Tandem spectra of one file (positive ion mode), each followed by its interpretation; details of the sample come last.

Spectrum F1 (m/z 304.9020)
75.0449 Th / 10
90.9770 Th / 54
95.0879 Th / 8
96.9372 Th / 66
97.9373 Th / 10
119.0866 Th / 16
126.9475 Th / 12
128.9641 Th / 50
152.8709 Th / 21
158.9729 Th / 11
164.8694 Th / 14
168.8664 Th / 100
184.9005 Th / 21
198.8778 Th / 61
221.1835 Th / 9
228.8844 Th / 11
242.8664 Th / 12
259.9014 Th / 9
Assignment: Reads as inorganic or metal-containing ion.

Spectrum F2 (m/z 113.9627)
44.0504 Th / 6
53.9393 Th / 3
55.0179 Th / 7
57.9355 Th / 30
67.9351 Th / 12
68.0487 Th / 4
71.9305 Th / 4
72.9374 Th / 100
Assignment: Reads as inorganic or metal-containing ion.

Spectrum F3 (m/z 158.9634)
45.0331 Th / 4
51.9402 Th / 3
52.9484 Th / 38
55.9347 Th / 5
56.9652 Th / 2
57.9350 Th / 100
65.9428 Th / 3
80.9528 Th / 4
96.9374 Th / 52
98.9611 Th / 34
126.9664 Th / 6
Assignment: Reads as inorganic or metal-containing ion.

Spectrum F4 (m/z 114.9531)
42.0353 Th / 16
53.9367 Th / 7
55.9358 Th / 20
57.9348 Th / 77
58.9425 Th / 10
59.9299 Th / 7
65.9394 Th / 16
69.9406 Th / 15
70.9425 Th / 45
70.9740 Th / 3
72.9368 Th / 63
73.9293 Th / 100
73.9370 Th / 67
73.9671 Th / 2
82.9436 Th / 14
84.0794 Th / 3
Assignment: Reads as inorganic or metal-containing ion.

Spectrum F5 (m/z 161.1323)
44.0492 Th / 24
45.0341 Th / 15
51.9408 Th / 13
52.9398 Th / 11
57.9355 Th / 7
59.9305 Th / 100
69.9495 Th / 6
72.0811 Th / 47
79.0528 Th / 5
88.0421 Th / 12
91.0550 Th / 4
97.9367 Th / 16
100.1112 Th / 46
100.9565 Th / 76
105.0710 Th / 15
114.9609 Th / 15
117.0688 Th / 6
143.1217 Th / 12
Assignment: Tentative composition C12H17+. The call may need more than this one scan. Some main peaks are unassigned, so the spectrum may be mixed.

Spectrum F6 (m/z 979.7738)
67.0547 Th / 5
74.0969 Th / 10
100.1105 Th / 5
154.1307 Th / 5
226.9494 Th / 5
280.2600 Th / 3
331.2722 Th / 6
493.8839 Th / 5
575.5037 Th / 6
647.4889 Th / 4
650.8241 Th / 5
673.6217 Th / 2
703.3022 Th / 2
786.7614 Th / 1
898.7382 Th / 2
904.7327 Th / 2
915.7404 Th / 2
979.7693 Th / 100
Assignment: By mass alone: 74.0969 C4H12N+, 67.0547 C5H7+.

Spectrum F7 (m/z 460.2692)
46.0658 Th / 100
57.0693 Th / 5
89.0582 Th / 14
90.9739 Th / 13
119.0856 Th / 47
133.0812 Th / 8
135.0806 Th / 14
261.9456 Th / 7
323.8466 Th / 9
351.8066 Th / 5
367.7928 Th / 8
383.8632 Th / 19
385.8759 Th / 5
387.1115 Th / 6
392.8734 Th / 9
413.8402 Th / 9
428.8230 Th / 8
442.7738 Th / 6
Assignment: Tentative composition C26H38NO6+.
Fragment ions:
- 46.0658 C2H8N+
- 57.0693 C4H9+
- 119.0856 C9H11+
- 135.0806 C9H11O+

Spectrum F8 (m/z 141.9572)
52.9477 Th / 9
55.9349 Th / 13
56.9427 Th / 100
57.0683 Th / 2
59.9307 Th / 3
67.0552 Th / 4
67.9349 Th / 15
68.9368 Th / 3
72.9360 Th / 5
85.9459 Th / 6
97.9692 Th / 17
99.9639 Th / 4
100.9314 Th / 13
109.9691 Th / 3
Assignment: Reads as inorganic or metal-containing ion.

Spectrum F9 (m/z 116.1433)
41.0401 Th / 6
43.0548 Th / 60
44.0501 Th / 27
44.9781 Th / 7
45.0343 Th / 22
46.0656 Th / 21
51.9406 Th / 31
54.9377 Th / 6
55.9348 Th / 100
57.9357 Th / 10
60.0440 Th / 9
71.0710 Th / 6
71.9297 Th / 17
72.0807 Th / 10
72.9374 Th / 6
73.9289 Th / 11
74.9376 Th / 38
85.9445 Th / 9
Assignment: Likely formula C7H17N ([M+H]+, ion C7H18N+). Some main peaks are unassigned, so the spectrum may be mixed.

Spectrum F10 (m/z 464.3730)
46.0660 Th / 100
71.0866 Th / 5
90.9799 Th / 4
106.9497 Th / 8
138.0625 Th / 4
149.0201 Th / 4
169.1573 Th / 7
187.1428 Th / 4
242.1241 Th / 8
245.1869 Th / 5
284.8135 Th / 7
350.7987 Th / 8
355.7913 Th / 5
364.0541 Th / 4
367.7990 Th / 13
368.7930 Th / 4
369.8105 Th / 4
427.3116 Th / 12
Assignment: Tentative composition C28H50NO4+.

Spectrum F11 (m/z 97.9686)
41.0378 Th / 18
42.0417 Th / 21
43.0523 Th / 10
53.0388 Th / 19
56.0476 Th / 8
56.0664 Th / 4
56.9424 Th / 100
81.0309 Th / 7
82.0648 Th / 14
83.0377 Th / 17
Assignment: Reads as inorganic or metal-containing ion. A better scan would help confirm this.

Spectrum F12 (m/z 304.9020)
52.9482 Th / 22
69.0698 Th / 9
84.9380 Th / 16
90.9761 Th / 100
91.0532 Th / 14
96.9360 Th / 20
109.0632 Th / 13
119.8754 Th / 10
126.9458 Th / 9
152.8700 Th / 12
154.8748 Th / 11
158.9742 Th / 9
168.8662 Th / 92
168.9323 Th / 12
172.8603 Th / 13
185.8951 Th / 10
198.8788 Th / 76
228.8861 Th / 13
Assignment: Reads as inorganic or metal-containing ion.

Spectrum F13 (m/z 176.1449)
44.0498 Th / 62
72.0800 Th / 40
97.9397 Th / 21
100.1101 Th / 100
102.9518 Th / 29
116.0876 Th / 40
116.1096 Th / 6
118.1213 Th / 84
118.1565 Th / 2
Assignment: By mass alone: 72.0800 C4H10N+, 44.0498 C2H6N+.

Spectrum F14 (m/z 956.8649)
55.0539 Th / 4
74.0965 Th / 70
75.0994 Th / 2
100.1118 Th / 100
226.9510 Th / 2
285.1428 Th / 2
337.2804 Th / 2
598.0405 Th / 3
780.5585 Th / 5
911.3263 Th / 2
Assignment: By mass alone: 100.1118 C6H14N+, 74.0965 C4H12N+.

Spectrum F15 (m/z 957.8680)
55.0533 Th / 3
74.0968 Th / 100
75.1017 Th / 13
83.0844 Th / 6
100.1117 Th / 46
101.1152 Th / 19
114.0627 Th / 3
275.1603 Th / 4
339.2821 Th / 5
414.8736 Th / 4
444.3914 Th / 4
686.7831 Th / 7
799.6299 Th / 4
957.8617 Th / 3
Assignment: By mass alone: 100.1117 C6H14N+, 74.0968 C4H12N+.

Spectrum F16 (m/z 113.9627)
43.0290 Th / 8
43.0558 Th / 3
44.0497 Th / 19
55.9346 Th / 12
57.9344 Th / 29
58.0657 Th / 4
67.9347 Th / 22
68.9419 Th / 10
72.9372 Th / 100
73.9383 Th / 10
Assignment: Reads as inorganic or metal-containing ion.

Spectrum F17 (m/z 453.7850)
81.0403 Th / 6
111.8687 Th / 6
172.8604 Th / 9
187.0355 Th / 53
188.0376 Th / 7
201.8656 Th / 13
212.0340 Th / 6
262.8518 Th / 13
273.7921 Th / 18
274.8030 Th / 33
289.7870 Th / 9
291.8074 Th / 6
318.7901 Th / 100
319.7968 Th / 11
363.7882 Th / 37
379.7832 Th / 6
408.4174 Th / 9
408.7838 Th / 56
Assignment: Reads as inorganic or metal-containing ion.

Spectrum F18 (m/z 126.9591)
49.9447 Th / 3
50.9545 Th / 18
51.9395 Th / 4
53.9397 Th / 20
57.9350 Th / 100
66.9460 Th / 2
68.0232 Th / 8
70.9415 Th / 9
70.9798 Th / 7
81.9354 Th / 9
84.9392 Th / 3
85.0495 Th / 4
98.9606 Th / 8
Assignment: Reads as inorganic or metal-containing ion.

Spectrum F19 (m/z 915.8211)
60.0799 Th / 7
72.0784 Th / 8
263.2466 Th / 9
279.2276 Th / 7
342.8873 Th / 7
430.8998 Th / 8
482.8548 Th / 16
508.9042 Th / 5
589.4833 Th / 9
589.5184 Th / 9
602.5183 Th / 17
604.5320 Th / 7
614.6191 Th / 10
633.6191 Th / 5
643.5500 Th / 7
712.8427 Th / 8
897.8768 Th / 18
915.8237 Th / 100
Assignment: Tentative composition C58H108NO6+. The selected precursor is its M+1 isotope peak.

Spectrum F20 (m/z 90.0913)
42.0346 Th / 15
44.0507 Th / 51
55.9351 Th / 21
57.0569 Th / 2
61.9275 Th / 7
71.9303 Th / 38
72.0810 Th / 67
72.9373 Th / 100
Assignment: Tentative composition C4H12NO+. The call may need more than this one scan. Some main peaks are unassigned, so the spectrum may be mixed.

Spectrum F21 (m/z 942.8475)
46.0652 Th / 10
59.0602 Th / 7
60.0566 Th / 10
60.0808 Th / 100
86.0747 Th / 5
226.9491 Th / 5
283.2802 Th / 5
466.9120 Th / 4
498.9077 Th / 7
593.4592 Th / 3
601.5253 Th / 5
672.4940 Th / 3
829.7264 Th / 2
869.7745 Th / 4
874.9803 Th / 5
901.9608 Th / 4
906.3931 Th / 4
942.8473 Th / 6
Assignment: By mass alone: 60.0808 C3H10N+, 59.0602 C2H7N2+, 46.0652 C2H8N+.

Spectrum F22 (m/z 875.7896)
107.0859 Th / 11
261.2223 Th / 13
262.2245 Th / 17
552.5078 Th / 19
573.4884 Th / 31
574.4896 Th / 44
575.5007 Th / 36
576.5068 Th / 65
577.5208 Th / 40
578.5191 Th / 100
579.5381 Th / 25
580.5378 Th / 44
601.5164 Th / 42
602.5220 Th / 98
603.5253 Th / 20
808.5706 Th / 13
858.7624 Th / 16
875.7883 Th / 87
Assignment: Precursor loses NH3 to 858.7624. By mass alone: 107.0859 C8H11+.

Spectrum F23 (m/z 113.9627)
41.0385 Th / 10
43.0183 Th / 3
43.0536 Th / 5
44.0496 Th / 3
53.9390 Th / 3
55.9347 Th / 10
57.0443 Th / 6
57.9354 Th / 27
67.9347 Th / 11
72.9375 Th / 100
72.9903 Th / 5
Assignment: Reads as inorganic or metal-containing ion.

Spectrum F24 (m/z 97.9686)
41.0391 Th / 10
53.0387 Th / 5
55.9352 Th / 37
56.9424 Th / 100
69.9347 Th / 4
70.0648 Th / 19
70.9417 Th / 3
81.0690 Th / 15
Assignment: Reads as inorganic or metal-containing ion.

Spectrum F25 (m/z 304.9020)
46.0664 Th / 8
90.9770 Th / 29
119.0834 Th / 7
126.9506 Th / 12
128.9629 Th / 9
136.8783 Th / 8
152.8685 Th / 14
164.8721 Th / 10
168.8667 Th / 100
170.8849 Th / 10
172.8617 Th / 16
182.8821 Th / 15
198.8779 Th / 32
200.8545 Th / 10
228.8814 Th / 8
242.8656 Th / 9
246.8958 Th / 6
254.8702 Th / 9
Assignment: Reads as inorganic or metal-containing ion.

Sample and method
Organism: Homo sapiens
Mass spectrometer: 6545 Q-TOF LC/MS
Study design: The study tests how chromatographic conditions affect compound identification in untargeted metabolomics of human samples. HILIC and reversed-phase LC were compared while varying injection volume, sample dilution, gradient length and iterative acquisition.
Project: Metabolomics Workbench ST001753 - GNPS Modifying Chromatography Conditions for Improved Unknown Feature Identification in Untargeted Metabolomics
